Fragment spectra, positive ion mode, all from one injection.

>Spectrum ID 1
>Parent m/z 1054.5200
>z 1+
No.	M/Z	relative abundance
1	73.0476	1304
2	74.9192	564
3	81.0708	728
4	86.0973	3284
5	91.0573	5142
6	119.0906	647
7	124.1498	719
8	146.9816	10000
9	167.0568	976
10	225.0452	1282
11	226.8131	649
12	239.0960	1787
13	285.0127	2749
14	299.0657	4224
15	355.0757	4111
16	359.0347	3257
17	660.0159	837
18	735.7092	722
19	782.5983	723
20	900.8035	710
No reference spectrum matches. No formula scored well. Small ions: 86.0973 C5H12N+, 81.0708 C6H9+. Elutes at 7.0 min.

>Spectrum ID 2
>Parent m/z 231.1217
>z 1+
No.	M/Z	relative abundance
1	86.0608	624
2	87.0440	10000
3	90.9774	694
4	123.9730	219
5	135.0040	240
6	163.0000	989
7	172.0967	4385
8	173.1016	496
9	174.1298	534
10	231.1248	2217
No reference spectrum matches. No formula scored well. Small ions: 87.0440 C4H7O2+, 86.0608 C4H8NO+. Elutes at 7.2 min.

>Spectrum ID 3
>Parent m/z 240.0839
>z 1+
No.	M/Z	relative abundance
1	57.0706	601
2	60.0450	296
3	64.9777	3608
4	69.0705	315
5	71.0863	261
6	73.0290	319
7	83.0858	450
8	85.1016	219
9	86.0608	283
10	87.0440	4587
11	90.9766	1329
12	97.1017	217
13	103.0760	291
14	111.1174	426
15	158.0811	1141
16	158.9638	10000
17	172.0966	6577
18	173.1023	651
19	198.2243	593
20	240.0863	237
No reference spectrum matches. No formula scored well. Small ions: 87.0440 C4H7O2+, 57.0706 C4H9+. Elutes at 7.2 min.

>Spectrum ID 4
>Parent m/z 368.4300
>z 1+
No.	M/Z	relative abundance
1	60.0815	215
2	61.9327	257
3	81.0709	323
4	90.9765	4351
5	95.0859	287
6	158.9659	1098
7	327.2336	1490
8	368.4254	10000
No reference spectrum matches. No formula scored well. Small ions: 95.0859 C7H11+, 81.0709 C6H9+. Elutes at 6.5 min.

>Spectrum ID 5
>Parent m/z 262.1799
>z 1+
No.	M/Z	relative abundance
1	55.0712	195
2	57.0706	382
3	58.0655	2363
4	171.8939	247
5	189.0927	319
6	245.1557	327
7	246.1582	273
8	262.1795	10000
Tentative composition C16H24NO2+. A better scan would help confirm this. Elutes at 7.6 min.
Fragment ions: 262.1795: C16H24NO2+ (precursor); 58.0655: C3H8N+; 57.0706: C4H9+
Candidates for C16H25NO3 [M+H-H2O]+, with the chance of each: Axomadol, COc1cccc(C2(O)CC(O)CCC2CN(C)C)c1: 17%; other: 83%

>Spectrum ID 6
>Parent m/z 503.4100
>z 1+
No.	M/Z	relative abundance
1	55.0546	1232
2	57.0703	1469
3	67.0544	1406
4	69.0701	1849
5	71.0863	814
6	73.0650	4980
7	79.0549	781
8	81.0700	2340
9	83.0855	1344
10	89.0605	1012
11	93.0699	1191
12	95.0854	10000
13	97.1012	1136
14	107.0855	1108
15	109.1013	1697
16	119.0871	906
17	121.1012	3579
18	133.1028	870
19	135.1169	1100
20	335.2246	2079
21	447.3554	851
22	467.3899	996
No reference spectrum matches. Formula candidates: C32H55O4+ (84% of fragment height). The first would be C32H54O4 as [M+H]+. Assuming C32H55O4+: fragments: 467.3899 C32H51O2+, 135.1169 C10H15+, 121.1012 C9H13+, 109.1013 C8H13+, 107.0855 C8H11+, 97.1012 C7H13+, 95.0854 C7H11+, 93.0699 C7H9+, 83.0855 C6H11+, 81.0700 C6H9+, 79.0549 C6H7+, 73.0650 C4H9O+, 71.0863 C5H11+, 69.0701 C5H9+, 67.0544 C5H7+, 57.0703 C4H9+, 55.0546 C4H7+. Elutes at 5.6 min.

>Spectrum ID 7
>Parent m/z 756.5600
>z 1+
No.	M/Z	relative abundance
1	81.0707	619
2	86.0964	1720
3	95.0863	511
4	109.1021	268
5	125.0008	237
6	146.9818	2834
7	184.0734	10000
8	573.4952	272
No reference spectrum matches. No formula scored well. Small ions: 95.0863 C7H11+, 86.0964 C5H12N+, 81.0707 C6H9+. Elutes at 6.3 min.

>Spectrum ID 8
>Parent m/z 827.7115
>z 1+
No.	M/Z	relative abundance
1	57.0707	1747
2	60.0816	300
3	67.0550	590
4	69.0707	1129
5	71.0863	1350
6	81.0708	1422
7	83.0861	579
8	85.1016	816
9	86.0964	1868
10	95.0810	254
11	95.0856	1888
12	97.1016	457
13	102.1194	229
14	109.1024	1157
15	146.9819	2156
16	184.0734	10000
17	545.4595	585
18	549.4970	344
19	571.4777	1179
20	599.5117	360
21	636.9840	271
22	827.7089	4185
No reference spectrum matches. No formula scored well. Small ions: 95.0856 C7H11+, 86.0964 C5H12N+, 85.1016 C6H13+, 83.0861 C6H11+, 81.0708 C6H9+, 71.0863 C5H11+, 69.0707 C5H9+, 67.0550 C5H7+, 57.0707 C4H9+. Elutes at 6.8 min.

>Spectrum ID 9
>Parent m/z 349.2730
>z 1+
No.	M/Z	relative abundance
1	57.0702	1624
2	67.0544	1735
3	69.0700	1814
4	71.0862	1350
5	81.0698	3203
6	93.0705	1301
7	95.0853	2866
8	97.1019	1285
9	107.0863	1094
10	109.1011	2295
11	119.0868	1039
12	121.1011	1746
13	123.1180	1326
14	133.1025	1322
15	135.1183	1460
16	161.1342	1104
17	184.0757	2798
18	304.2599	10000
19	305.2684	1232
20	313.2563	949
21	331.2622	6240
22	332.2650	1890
Tentative composition C22H37O3+. Elutes at 5.4 min.
Fragment ions: 331.2622: C22H35O2+ loss of H2O; 121.1011: C9H13+; 109.1011: C8H13+; 107.0863: C8H11+; 97.1019: C7H13+; 95.0853: C7H11+; 93.0705: C7H9+; 81.0698: C6H9+; 71.0862: C5H11+; 69.0700: C5H9+; 67.0544: C5H7+; 57.0702: C4H9+

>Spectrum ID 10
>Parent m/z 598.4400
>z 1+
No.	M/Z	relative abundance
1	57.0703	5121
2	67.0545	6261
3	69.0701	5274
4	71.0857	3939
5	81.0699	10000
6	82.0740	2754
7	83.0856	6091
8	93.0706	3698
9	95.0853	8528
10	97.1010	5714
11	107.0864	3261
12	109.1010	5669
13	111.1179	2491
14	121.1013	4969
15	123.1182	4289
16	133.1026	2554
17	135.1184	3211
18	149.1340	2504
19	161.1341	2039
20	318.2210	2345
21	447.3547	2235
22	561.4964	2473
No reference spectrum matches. No formula scored well. Small ions: 121.1013 C9H13+, 111.1179 C8H15+, 109.1010 C8H13+, 107.0864 C8H11+, 97.1010 C7H13+, 95.0853 C7H11+, 93.0706 C7H9+, 83.0856 C6H11+, 81.0699 C6H9+, 71.0857 C5H11+, 69.0701 C5H9+, 67.0545 C5H7+, 57.0703 C4H9+. Elutes at 5.8 min.

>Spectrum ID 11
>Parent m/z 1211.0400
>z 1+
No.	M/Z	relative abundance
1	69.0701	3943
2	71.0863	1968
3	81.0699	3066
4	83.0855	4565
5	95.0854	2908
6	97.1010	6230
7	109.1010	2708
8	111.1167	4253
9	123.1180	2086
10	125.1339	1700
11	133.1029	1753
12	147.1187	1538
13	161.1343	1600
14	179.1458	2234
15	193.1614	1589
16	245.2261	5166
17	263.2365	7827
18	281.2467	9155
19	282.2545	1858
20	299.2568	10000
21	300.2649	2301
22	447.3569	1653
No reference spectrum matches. No formula scored well. Small ions: 111.1167 C8H15+, 109.1010 C8H13+, 97.1010 C7H13+, 95.0854 C7H11+, 83.0855 C6H11+, 81.0699 C6H9+, 71.0863 C5H11+, 69.0701 C5H9+. Elutes at 6.0 min.

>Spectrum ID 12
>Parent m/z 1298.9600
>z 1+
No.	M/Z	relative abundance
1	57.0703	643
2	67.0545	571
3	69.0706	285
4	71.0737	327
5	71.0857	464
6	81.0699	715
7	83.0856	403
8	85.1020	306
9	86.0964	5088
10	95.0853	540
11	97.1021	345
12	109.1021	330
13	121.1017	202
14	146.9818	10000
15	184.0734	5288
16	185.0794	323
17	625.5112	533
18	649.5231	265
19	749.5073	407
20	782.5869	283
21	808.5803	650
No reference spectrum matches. No formula scored well. Small ions: 95.0853 C7H11+, 86.0964 C5H12N+, 81.0699 C6H9+, 67.0545 C5H7+, 57.0703 C4H9+. Elutes at 5.6 min.

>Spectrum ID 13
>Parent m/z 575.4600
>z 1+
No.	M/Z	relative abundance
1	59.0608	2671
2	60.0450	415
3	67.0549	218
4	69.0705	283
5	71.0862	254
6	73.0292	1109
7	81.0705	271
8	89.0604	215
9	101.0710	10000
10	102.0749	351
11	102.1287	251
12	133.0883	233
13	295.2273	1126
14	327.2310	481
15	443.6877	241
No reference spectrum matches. No formula scored well. Small ions: 101.0710 C4H9N2O+, 73.0292 C3H5O2+, 59.0608 C2H7N2+. Elutes at 6.3 min.

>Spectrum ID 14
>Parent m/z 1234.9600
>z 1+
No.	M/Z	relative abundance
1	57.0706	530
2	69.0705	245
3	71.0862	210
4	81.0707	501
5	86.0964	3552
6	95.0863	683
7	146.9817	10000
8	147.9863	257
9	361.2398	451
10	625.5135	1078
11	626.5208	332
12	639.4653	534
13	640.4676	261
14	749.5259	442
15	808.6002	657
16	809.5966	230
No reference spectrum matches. No formula scored well. Small ions: 95.0863 C7H11+, 86.0964 C5H12N+, 81.0707 C6H9+, 57.0706 C4H9+. Elutes at 5.8 min.

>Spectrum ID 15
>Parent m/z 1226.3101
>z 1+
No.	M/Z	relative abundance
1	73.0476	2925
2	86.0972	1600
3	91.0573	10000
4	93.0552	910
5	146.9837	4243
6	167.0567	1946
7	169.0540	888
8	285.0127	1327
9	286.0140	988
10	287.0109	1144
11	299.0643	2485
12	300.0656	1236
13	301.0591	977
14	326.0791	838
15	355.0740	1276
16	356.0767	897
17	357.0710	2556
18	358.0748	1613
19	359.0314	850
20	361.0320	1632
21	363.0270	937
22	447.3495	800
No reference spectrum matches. No formula scored well. Small ions: 93.0552 C3H9O3+, 86.0972 C5H12N+. Elutes at 6.8 min.

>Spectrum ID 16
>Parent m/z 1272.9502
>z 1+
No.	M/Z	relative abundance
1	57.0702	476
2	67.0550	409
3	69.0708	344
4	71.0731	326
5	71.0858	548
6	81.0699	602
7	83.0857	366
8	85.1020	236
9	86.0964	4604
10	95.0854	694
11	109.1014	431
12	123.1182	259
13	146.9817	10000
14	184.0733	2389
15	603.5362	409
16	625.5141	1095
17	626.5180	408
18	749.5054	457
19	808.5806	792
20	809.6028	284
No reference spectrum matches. No formula scored well. Small ions: 95.0854 C7H11+, 86.0964 C5H12N+, 81.0699 C6H9+, 71.0858 C5H11+. Elutes at 5.5 min.

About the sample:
Species: Homo sapiens
MS platform: Q Exactive
Preparation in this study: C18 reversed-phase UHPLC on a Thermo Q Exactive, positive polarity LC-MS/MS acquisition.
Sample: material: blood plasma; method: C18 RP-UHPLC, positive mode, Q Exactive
Study: ONR HumanStudy
